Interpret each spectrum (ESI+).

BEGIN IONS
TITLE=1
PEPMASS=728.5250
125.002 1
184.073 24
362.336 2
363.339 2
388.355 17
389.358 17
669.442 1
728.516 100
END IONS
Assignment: Assigned ions: 388.355 C26H46NO+, 184.073 C5H15NO4P+. Likely the lipid PC 32:3 (C40H74NO8P, [M+H]+). Confidence 0.77. RT = 5.4 min

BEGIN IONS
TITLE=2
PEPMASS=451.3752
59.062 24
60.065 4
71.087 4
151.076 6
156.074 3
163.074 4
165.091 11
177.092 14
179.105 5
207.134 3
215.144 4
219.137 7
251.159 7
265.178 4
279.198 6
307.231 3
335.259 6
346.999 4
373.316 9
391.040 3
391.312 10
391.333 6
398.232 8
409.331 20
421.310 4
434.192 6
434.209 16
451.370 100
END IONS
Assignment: Mass differences fit C3H6 to 409.331. Fragments with one fitting formula: 151.076 C9H11O2+. Formula: undetermined. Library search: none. RT = 5.6 min

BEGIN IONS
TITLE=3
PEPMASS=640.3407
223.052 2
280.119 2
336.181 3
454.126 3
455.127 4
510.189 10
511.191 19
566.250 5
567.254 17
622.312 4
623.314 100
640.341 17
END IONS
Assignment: Mass differences fit NH3 to 623.314. Tentative formulas, best first: C31H55KNO10+ (score 0.11, explains 90%). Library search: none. RT = 4.8 min

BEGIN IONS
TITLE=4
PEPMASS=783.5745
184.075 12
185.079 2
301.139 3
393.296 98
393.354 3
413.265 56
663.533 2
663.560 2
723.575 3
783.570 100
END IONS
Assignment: C46H80NaO8+; most likely C46H80O8 as [M+Na]+. No structure assigned. Confidence 0.82. RT = 4.2 min

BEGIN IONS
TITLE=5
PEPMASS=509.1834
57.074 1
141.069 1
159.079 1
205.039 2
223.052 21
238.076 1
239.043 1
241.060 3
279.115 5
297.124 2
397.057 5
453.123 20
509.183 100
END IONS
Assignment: Reads as metal adduct ion. Confidence 0.66. RT = 4.7 min

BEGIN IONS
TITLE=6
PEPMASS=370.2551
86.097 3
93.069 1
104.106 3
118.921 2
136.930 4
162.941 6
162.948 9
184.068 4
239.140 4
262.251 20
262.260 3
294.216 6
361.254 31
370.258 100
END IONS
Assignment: Fragments with one fitting formula: 104.106 C5H14NO+, 86.097 C5H12N+. Formula: undetermined. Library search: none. RT = 5.4 min

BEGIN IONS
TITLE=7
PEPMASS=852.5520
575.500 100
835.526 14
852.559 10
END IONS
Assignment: Mass differences fit NH3 to 835.526. Fragment formulas: 835.526 C43H80O13P+, 575.500 C37H67O4+. Likely the lipid PI 34:2 (C43H79O13P, [M+NH4]+). Confidence 0.78. RT = 5.1 min

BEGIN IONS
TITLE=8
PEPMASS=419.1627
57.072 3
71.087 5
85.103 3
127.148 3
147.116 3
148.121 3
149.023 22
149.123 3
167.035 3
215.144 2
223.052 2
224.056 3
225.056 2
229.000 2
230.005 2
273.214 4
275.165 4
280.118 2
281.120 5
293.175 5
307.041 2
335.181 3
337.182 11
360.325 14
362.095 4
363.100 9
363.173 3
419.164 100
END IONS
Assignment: Mass differences fit C4H8 to 363.100. Tentative composition C19H31O6P2+. What was isolated is the M+2 isotope of that ion. RT = 4.6 min

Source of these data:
Method: positive mode
Run type: pooled QC
Title: Metabolomics Workbench ST000669 - GNPS - Characterization of Retinal Exudates in Coats Disease - lipid profile
Keywords: Metabolomics Workbench, ST000669, MS analysis
